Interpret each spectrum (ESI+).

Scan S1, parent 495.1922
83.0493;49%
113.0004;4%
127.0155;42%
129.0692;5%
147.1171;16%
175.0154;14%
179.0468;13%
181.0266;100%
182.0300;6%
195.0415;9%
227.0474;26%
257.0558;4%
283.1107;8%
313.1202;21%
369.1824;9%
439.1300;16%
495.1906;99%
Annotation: Neutral losses: C4H8 to 439.1300. Ranked ion formulas (unconfirmed): C21H37O9P2+ (100% of fragment height). Elutes at 10.5 min.

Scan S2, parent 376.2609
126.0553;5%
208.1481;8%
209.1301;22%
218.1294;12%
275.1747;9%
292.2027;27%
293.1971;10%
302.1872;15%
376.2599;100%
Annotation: Tentatively CC(C)(C)C(=O)Nc1cc(NC(=O)C(C)(C)C)cc(NC(=O)C(C)(C)C)c1 (C21H33N3O3, [M+H]+). Class: Benzene and substituted derivatives. (p = 0.68). Elutes at 17.3 min.
Ranked candidates for C21H33N3O3 [M+H]+: CC(C)(C)C(=O)Nc1cc(NC(=O)C(C)(C)C)cc(NC(=O)C(C)(C)C)c1 0.68; none of these 0.32
Peaks: 126.0553 C6H8NO2+; 209.1301 C11H17N2O2+; 218.1294 C12H16N3O+; 275.1747 C16H23N2O2+; 302.1872 C17H24N3O2+ (loss of C4H10O); 376.2599 C21H34N3O3+ precursor

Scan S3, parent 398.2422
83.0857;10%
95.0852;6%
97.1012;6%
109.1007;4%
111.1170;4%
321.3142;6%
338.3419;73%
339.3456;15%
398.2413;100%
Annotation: Fragments with one fitting formula: 111.1170 C8H15+, 97.1012 C7H13+, 83.0857 C6H11+. Elutes at 17.8 min.

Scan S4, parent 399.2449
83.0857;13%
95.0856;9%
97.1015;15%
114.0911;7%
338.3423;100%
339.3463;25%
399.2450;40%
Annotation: Fragments with one fitting formula: 97.1015 C7H13+, 83.0857 C6H11+. Elutes at 17.8 min.

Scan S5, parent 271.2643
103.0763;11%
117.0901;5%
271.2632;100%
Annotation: Likely formula C17H34O2 ([M+H]+, ion C17H35O2+). Class: Fatty Acyls. (p = 0.72). Elutes at 18.3 min.
Ranked candidates for C17H34O2 [M+H]+: Methyl hexadecanoate, CCCCCCCCCCCCCCCC(=O)OC 0.14; Ethyl pentadecanoate, CCCCCCCCCCCCCCC(=O)OCC 0.08; undecyl hexanoate, CCCCCCCCCCCOC(=O)CCCCC 0.08; none of these 0.70
Peaks: 103.0763 C5H11O2+; 117.0901 C6H13O2+; 271.2632 C17H35O2+ precursor

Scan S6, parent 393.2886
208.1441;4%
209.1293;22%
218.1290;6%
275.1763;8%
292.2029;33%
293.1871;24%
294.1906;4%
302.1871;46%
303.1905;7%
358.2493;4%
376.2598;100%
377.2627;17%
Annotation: Tentatively CC(C)(C)C(=O)Nc1cc(NC(=O)C(C)(C)C)cc(NC(=O)C(C)(C)C)c1 (C21H33N3O3, [M+NH4]+). Class: Benzene and substituted derivatives. (p = 0.67). Elutes at 18.5 min.
Ranked candidates for C21H33N3O3 [M+NH4]+: CC(C)(C)C(=O)Nc1cc(NC(=O)C(C)(C)C)cc(NC(=O)C(C)(C)C)c1 0.67; N-[3,5-bis(2-methylbutanoylamino)phenyl]-2-methylbutanamide, CCC(C)C(=O)Nc1cc(NC(=O)C(C)CC)cc(NC(=O)C(C)CC)c1 0.05; none of these 0.28
Peaks: 208.1441 C11H18N3O+; 209.1293 C11H17N2O2+; 218.1290 C12H16N3O+; 275.1763 C16H23N2O2+; 292.2029 C16H26N3O2+; 293.1871 C16H25N2O3+; 376.2598 C21H34N3O3+ (loss of NH3)

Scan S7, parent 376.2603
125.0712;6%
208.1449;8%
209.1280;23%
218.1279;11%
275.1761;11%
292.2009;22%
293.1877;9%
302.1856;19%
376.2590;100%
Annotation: Likely CC(C)(C)C(=O)Nc1cc(NC(=O)C(C)(C)C)cc(NC(=O)C(C)(C)C)c1 (C21H33N3O3, [M+H]+). Class: Benzene and substituted derivatives. (p = 0.70). Elutes at 18.8 min.
Ranked candidates for C21H33N3O3 [M+H]+: CC(C)(C)C(=O)Nc1cc(NC(=O)C(C)(C)C)cc(NC(=O)C(C)(C)C)c1 0.70; none of these 0.30
Peaks: 125.0712 C6H9N2O+; 208.1449 C11H18N3O+; 209.1280 C11H17N2O2+; 218.1279 C12H16N3O+; 275.1761 C16H23N2O2+; 292.2009 C16H26N3O2+ (loss of C5H8O); 302.1856 C17H24N3O2+ (loss of C4H10O); 376.2590 C21H34N3O3+ precursor

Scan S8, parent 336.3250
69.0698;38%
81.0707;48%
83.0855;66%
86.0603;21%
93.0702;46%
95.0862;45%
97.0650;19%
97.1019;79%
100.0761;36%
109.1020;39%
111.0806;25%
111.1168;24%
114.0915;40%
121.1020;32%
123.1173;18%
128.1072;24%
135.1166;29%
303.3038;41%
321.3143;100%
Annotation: The ion is C22H42NO+. (p = 0.92). Elutes at 19.0 min.
Peaks: 69.0698 C5H9+; 81.0707 C6H9+; 83.0855 C6H11+; 86.0603 C4H8NO+; 93.0702 C7H9+; 95.0862 C7H11+; 97.0650 C6H9O+; 97.1019 C7H13+; 100.0761 C5H10NO+; 109.1020 C8H13+; 111.0806 C7H11O+; 111.1168 C8H15+; 114.0915 C6H12NO+; 121.1020 C9H13+; 123.1173 C9H15+; 128.1072 C7H14NO+; 135.1166 C10H15+

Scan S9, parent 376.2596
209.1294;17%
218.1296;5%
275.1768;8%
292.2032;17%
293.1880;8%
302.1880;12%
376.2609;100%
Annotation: Tentatively CC(C)(C)C(=O)Nc1cc(NC(=O)C(C)(C)C)cc(NC(=O)C(C)(C)C)c1 (C21H33N3O3, [M+H]+). Class: Benzene and substituted derivatives. (p = 0.69). Elutes at 20.8 min.
Ranked candidates for C21H33N3O3 [M+H]+: CC(C)(C)C(=O)Nc1cc(NC(=O)C(C)(C)C)cc(NC(=O)C(C)(C)C)c1 0.69; none of these 0.31
Peaks: 209.1294 C11H17N2O2+; 218.1296 C12H16N3O+; 275.1768 C16H23N2O2+; 302.1880 C17H24N3O2+ (loss of C4H10O); 376.2609 C21H34N3O3+ precursor

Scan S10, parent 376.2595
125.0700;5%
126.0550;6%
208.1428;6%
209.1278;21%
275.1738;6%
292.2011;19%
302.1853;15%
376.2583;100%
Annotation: Tentatively CC(C)(C)C(=O)Nc1cc(NC(=O)C(C)(C)C)cc(NC(=O)C(C)(C)C)c1 (C21H33N3O3, [M+H]+). (p = 0.68). Elutes at 21.8 min.
Ranked candidates for C21H33N3O3 [M+H]+: CC(C)(C)C(=O)Nc1cc(NC(=O)C(C)(C)C)cc(NC(=O)C(C)(C)C)c1 0.68; none of these 0.32
Peaks: 125.0700 C6H9N2O+; 126.0550 C6H8NO2+; 208.1428 C11H18N3O+; 209.1278 C11H17N2O2+; 275.1738 C16H23N2O2+; 292.2011 C16H26N3O2+ (loss of C5H8O); 302.1853 C17H24N3O2+ (loss of C4H10O); 376.2583 C21H34N3O3+ precursor

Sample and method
MS platform: impact II
Run type: standard
Data set: Burkholderia trimethoprim SCFM2vsLB
